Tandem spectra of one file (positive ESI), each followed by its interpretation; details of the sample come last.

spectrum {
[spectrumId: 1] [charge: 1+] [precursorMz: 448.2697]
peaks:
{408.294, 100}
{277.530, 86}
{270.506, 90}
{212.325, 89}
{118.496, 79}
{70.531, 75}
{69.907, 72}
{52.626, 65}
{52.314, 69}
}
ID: Tentative composition C25H38NO6+. A better scan would help confirm this. Some main peaks are unassigned, so the spectrum may be mixed. Eluted at 4.5 min.

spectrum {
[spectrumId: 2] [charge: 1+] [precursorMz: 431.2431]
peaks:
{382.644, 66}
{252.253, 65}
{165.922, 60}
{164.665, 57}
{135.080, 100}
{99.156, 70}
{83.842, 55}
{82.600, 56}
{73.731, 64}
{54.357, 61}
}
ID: Ion formula C25H35O6+; adduct and structure open. A better scan would help confirm this. Some main peaks are unassigned, so the spectrum may be mixed. Eluted at 4.5 min.

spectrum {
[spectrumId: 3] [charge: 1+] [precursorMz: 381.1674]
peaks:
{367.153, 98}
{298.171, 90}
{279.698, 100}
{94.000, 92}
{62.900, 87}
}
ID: Tentative composition C21H26NaO5+. Some main peaks are unassigned, so the spectrum may be mixed. Eluted at 4.5 min.

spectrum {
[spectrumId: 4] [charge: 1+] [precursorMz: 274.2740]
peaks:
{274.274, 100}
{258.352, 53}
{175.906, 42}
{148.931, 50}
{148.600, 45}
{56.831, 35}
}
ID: Tentative composition C16H36NO2+. This ion alone may not settle the call. Some main peaks are unassigned, so the spectrum may be mixed. Eluted at 4.5 min.

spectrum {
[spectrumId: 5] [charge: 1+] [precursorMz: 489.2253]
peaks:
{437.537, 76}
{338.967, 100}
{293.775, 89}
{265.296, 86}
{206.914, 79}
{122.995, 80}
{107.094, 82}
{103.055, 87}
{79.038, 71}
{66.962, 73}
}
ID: Ion formula C28H34NaO6+; adduct and structure open. This ion alone may not settle the call. Some main peaks are unassigned, so the spectrum may be mixed. Eluted at 4.5 min.

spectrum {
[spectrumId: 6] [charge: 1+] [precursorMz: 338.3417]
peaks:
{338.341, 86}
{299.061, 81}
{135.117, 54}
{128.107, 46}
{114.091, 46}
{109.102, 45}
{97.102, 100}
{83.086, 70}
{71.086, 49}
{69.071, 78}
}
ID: Formula: undetermined. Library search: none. Eluted at 4.5 min.

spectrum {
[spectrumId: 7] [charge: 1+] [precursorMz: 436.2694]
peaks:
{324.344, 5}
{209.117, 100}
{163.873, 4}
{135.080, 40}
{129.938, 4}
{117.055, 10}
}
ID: [M+NH4]+ of C24H34O6, probably CC(C)OCC(O)COc1ccc(C(C)(C)c2ccc(OCC(O)CO)cc2)cc1. Eluted at 4.6 min.
Chance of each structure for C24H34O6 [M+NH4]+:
CC(C)OCC(O)COc1ccc(C(C)(C)c2ccc(OCC(O)CO)cc2)cc1, p=0.78
none of these, p=0.22
Peak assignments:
209.117 C12H17O3+
135.080 C9H11O+
117.055 C5H9O3+

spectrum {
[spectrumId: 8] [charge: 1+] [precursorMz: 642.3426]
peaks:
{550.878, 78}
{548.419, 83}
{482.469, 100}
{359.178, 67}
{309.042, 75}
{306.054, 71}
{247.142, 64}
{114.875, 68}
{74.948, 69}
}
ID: Tentative composition C39H48NO7+. A better scan would help confirm this. Some main peaks are unassigned, so the spectrum may be mixed. Eluted at 4.6 min.

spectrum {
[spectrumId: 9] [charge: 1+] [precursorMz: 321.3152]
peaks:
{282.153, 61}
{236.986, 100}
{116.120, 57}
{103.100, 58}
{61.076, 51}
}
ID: Ion formula C22H41O+; adduct and structure open. This ion alone may not settle the call. Some main peaks are unassigned, so the spectrum may be mixed. Eluted at 4.6 min.

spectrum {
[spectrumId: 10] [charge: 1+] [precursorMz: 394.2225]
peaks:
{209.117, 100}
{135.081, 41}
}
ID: [M+NH4]+ of C21H28O6, probably Bisphenol A bis(2,3-dihydroxypropyl) ether, CC(C)(c1ccc(OCC(O)CO)cc1)c1ccc(OCC(O)CO)cc1. Eluted at 4.6 min.
Chance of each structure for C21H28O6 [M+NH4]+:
Bisphenol A bis(2,3-dihydroxypropyl) ether, CC(C)(c1ccc(OCC(O)CO)cc1)c1ccc(OCC(O)CO)cc1, p=0.81
none of these, p=0.19
Peak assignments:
209.117 C12H17O3+ from *C(C)(C)c1ccc(OCC(O)CO)cc1
135.081 C9H11O+

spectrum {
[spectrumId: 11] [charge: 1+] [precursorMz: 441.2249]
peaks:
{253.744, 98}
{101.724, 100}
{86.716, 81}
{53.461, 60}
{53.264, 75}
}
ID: Ion formula C24H34NaO6+; adduct and structure open. This ion alone may not settle the call. Some main peaks are unassigned, so the spectrum may be mixed. Eluted at 4.6 min.

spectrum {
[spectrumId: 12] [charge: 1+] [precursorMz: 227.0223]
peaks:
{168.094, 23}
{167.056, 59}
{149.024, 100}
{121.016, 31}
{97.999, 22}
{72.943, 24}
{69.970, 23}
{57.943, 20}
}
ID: Likely siloxane background ion. A better scan would help confirm this. The spectrum may be mixed. Eluted at 4.6 min.

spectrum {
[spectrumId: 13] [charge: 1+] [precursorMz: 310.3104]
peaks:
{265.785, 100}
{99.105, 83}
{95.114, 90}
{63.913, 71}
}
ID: Tentative composition C20H40NO+. Some main peaks are unassigned, so the spectrum may be mixed. Eluted at 4.6 min.

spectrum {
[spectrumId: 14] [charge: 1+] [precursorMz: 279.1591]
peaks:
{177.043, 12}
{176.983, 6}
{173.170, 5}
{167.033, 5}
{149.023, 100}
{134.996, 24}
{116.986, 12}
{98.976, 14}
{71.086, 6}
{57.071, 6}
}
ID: Tentatively MEHP, CCCCC(CC)COC(=O)c1ccccc1C(=O)O (C16H22O4, [M+H]+). Eluted at 4.6 min.
Chance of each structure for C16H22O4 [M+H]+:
MEHP, CCCCC(CC)COC(=O)c1ccccc1C(=O)O, p=0.55
Dibutyl phthalate, CCCCOC(=O)c1ccccc1C(=O)OCCCC, p=0.08
Octyl hydrogen phthalate, CCCCCCCCOC(=O)c1ccccc1C(=O)O, p=0.06
Diisobutyl phthalate, CC(C)COC(=O)c1ccccc1C(=O)OCC(C)C, p=0.04
none of these, p=0.27
Peak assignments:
149.023 C8H5O3+
71.086 C5H11+
57.071 C4H9+

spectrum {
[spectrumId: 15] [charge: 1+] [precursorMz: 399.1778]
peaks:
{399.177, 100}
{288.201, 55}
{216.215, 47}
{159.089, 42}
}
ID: Tentative composition C21H28NaO6+. A better scan would help confirm this. Some main peaks are unassigned, so the spectrum may be mixed. Eluted at 4.7 min.

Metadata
Organism or sample type: Homo sapiens
Instrument: Thermo Scientific Q Exactive Orbitrap
Study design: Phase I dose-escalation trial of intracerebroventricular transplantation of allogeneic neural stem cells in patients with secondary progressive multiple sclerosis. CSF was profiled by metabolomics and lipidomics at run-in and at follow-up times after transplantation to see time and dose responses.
Time: 1 month after transplantation
Clinical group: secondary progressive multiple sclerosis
Material: cerebrospinal fluid
Method: lipidomics positive mode
Treatment: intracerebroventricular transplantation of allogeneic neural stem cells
Study: Intracerebroventricular Transplantation of Foetal Allogeneic Neural Stem Cells in Patients with Secondary Progressive Multiple Sclerosis (hNSC-SPMS): a phase I dose-escalation clinical trial - Metabolomics Analysis of Human CSF
